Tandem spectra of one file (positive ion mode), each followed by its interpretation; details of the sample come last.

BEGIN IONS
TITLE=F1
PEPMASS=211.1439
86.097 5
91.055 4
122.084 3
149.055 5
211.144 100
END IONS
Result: Likely formula C11H18N2O2 ([M+H]+, ion C11H19N2O2+). Retention time: 4.6 min.
Peak formulas, by exact mass: 211.144 C11H19N2O2+ (precursor); 91.055 C7H7+; 86.097 C5H12N+

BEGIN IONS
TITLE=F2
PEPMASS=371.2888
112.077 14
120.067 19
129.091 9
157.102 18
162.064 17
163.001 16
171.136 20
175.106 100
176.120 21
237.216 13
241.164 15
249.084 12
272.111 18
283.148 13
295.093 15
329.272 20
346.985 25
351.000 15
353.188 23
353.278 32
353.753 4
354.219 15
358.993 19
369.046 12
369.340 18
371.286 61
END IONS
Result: Tentative composition C20H39N2O4+. This scan alone may not settle the call. Retention time: 5.4 min.

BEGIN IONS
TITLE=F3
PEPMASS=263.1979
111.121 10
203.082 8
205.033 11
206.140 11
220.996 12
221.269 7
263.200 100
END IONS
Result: Tentative composition C15H28NaO2+. Another ion of the same compound would help confirm this. Retention time: 5.9 min.

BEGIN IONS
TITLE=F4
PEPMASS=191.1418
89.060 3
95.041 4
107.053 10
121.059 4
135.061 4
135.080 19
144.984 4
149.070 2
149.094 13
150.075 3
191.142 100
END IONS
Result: Tentative composition C13H19O+. This scan alone may not settle the call. Retention time: 5.0 min.

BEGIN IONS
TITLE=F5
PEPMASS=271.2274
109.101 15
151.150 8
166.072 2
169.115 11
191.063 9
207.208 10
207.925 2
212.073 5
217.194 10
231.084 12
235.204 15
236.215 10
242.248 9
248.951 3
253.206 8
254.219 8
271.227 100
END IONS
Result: Tentative composition C16H31O3+. This scan alone may not settle the call. Retention time: 5.8 min.

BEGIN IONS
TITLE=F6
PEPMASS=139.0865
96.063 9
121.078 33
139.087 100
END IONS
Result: Ion formula C7H11N2O+; adduct and structure open. This scan alone may not settle the call. Retention time: 4.8 min.

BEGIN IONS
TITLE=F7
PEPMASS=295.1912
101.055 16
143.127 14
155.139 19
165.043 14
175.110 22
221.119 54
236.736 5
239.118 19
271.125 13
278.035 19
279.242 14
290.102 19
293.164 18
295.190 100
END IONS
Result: Ion formula C17H27O4+; adduct and structure open. This scan alone may not settle the call. Retention time: 5.1 min.

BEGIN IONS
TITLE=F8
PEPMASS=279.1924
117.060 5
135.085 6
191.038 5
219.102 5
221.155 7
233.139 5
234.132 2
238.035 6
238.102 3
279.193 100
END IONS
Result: Tentative composition C20H24N+. The selected precursor is its M+1 isotope peak. Retention time: 5.5 min.

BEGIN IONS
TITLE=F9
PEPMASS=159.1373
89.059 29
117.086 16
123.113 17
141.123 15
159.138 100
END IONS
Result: Likely formula C9H18O2 ([M+H]+, ion C9H19O2+). Retention time: 5.1 min.

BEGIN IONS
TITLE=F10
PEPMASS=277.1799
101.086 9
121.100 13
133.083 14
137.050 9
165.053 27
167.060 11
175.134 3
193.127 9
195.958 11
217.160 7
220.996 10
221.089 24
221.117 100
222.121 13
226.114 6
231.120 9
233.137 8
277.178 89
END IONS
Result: Tentative composition C17H25O3+. This scan alone may not settle the call. Retention time: 5.7 min.
Peak formulas, by exact mass: 277.178 C17H25O3+ (precursor); 221.117 C13H17O3+; 217.160 C15H21O+; 165.053 C9H9O3+; 121.100 C9H13+

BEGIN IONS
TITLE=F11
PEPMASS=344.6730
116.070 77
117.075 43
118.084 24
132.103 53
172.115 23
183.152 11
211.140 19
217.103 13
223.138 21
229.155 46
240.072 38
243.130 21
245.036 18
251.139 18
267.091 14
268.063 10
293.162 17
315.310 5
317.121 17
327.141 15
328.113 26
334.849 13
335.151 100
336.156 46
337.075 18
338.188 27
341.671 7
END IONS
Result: By mass alone: 118.084 C5H12NO2+, 116.070 C5H10NO2+. Formula: undetermined. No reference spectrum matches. Retention time: 4.7 min.

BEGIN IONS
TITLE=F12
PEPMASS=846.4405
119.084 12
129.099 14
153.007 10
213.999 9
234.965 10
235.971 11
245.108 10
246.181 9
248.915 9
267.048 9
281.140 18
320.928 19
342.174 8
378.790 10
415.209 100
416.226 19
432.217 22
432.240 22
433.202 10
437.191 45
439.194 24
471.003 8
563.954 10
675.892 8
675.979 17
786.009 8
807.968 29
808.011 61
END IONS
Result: Tentative composition C48H64NO12+. Another ion of the same compound would help confirm this. Retention time: 5.2 min.
Peak formulas, by exact mass: 416.226 C20H34NO8+; 342.174 C13H28NO9+; 281.140 C15H21O5+; 267.048 C12H11O7+; 213.999 C7H4NO7+; 119.084 C9H11+

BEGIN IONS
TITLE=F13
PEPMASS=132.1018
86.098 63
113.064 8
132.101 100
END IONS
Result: Likely formula C6H13NO2 ([M+H]+, ion C6H14NO2+). Class: Carboxylic acids and derivatives. This scan alone may not settle the call. Retention time: 5.4 min.
Chance of each structure for C6H13NO2 [M+H]+: Leucine, CC(C)CC(N)C(=O)O, p=0.45; Isoleucine, CCC(C)C(N)C(=O)O, p=0.07; something else, p=0.48
Peak formulas, by exact mass: 132.101 C6H14NO2+ (precursor); 86.098 C5H12N+

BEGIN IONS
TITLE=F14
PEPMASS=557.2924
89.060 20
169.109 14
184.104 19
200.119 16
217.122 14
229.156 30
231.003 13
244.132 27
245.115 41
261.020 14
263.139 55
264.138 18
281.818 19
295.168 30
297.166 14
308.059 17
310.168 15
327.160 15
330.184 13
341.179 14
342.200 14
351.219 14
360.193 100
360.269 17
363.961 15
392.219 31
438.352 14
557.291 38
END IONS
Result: Likely formula C29H40N4O7 ([M+H]+, ion C29H41N4O7+). This scan alone may not settle the call. Retention time: 4.5 min.
Peak formulas, by exact mass: 557.291 C29H41N4O7+ (precursor); 360.269 C26H34N+; 342.200 C16H28N3O5+; 341.179 C15H25N4O5+; 327.160 C20H23O4+; 264.138 C18H18NO+; 263.139 C14H19N2O3+; 229.156 C11H21N2O3+; 217.122 C14H17O2+; 200.119 C12H14N3+; 169.109 C7H13N4O+

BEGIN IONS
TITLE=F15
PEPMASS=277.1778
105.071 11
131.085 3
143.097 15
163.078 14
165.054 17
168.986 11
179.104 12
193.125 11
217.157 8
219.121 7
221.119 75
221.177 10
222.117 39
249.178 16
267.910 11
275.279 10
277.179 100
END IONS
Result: Tentative composition C17H25O3+. This scan alone may not settle the call. Retention time: 5.7 min.

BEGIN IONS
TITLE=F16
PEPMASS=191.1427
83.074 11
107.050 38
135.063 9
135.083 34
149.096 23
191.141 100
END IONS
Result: Tentative composition C13H19O+. Retention time: 5.0 min.
Chance of each structure for C13H18O [M+H]+: 1-ethoxy-4-pent-4-enylbenzene, C=CCCCc1ccc(OCC)cc1, p=0.14; 1-ethoxy-4-(3-methylbut-3-enyl)benzene, C=C(C)CCc1ccc(OCC)cc1, p=0.03; something else, p=0.83
Peak formulas, by exact mass: 191.141 C13H19O+ (precursor); 149.096 C10H13O+; 107.050 C7H7O+

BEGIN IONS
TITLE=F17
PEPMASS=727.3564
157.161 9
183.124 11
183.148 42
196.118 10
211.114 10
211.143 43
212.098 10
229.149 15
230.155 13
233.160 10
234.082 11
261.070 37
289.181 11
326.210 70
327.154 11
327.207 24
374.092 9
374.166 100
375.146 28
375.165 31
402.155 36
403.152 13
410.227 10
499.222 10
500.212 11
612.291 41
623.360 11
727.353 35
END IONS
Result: Formula: undetermined. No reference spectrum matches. Retention time: 4.9 min.

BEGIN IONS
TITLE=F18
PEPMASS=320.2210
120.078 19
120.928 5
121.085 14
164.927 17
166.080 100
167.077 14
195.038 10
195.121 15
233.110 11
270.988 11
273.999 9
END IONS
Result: Ion formula C19H30NO3+; adduct and structure open. This scan alone may not settle the call. Some main peaks are unassigned, so the spectrum may be mixed. Retention time: 5.8 min.

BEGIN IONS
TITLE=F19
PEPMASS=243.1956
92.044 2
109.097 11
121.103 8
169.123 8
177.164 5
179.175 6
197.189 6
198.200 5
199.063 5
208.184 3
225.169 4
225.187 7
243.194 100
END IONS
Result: Tentative composition C14H27O3+. This scan alone may not settle the call. Retention time: 5.2 min.

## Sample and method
Organism or sample type: Staphylococcus epidermidis
Acquired on: maXis
Sample: setting: healthy human skin isolate; extract: methanol; material: bacterial culture supernatant extract; medium: Tryptic Soy Broth
Title: Staphylococcus healthy skin isolates
